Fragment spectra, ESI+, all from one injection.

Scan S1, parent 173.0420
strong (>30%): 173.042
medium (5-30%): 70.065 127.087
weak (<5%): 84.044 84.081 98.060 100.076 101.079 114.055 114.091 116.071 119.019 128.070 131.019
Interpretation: Unassigned. Retention 0.3 min.

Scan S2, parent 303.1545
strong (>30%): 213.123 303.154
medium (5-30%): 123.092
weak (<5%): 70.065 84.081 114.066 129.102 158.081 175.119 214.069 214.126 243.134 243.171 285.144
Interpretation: Best ion formula, uncertain: C13H23N2O6+. This scan alone may not settle the call. Retention 0.3 min.
Candidates for C13H22N2O6 [M+H]+, with the chance of each: 0.10 Palythinol, COC1=C(NC(C)CO)CC(O)(CO)CC1=NCC(=O)O; 0.04 COC1=C(NCCO)CC(O)(CO)CC1=[N+](C)CC(=O)[O-]; 0.86 none of these
Annotated peaks: 70.065: C4H8N+; 84.081: C5H10N+; 123.092: C7H11N2+ loss of C6H12O6; 213.123: C10H17N2O3+ loss of C3H6O3; 303.154: C13H23N2O6+ (precursor)

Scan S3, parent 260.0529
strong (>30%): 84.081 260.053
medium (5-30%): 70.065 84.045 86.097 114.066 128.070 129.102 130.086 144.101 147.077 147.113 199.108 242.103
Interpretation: Best ion formula, uncertain: C6H15NO8P+. The call may need more than this one scan. Retention 0.3 min.
Candidates for C6H14NO8P [M+H]+, with the chance of each: 0.52 glycero-3-phosphoserine, NC(COP(=O)(O)OCC(O)CO)C(=O)O; 0.03 NC(COP(=O)(O)OC(CO)CO)C(=O)O; 0.45 none of these
Annotated peaks: 70.065: C4H8N+ loss of C2H7O8P; 84.045: C4H6NO+ loss of C2H9O7P; 84.081: C5H10N+ loss of CH5O8P; 86.097: C5H12N+ loss of CH3O8P; 128.070: C6H10NO2+ loss of H5O6P; 130.086: C6H12NO2+ loss of H3O6P; 260.053: C6H15NO8P+ (precursor)

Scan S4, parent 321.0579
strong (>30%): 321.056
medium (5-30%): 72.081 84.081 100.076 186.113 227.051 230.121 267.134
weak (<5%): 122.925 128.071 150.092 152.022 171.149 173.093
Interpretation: Reads as inorganic or metal-containing ion. This scan alone may not settle the call. Retention 0.3 min.

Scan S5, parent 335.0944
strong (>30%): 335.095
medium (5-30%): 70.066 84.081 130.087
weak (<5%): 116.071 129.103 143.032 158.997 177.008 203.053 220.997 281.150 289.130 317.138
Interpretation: Neutral losses: C5H8O4 to 203.053. Small ions: 130.087 C6H12NO2+, 129.103 C6H13N2O+, 116.071 C5H10NO2+, 84.081 C5H10N+, 70.066 C4H8N+. Possible markers: 84.081 (lysine or pipecolate immonium), 70.066 (proline immonium). Retention 0.3 min.

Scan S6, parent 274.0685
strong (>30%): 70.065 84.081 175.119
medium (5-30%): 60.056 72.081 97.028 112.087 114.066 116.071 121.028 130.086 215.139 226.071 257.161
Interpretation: Small ions: 130.086 C6H12NO2+, 116.071 C5H10NO2+, 114.066 C4H8N3O+, 112.087 C5H10N3+, 97.028 C5H5O2+, 84.081 C5H10N+, 72.081 C4H10N+, 70.065 C4H8N+. Possible markers: 84.081 (lysine or pipecolate immonium), 70.065 (proline immonium). Retention 0.3 min.

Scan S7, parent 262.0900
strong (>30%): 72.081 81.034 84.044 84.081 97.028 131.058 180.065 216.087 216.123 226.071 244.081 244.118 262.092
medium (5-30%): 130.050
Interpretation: Composition C8H17NNaO7+; not identified further. This ion alone may not settle the call. Retention 0.3 min.
Annotated peaks: 72.081: C4H10N+ loss of C4H7NaO7; 81.034: C5H5O+ loss of C3H12NNaO6; 84.044: C4H6NO+ loss of C4H11NaO6; 84.081: C5H10N+ loss of C3H7NaO7; 97.028: C5H5O2+ loss of C3H12NNaO5; 130.050: C5H8NO3+ loss of C3H9NaO4; 262.092: C8H17NNaO7+ (precursor)

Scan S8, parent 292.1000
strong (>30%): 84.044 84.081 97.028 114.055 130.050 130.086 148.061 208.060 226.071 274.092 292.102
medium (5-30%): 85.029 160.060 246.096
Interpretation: Best ion formula, uncertain: C11H18NO8+. Retention 0.3 min.
Annotated peaks: 84.044: C4H6NO+; 84.081: C5H10N+; 85.029: C4H5O2+; 97.028: C5H5O2+ loss of C6H13NO6; 114.055: C5H8NO2+ loss of C6H10O6; 130.050: C5H8NO3+ loss of C6H10O5; 130.086: C6H12NO2+ loss of C5H6O6; 148.061: C5H10NO4+ loss of C6H8O4; 160.060: C6H10NO4+ loss of C5H8O4; 208.060: C10H10NO4+ loss of CH8O4; 226.071: C10H12NO5+ loss of CH6O3; 246.096: C10H16NO6+ loss of CH2O2; 274.092: C11H16NO7+ loss of H2O; 292.102: C11H18NO8+ (precursor)

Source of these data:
Sample origin: Mus musculus
Acquired on: Q Exactive
This injection: strain: C57BL/6N; social defeat: SHC; latitude and longitude as deposited: 40.10 N, 107.25 W; treatment: vehicle (borate-buffered saline); time: day 48; setting: chronic disruption of rhythms; material: feces; method: C18 reverse phase, positive mode, Q Exactive
Title: ONR Primary - Stool
Keywords: GNPS, stool, sleep, metabolomics
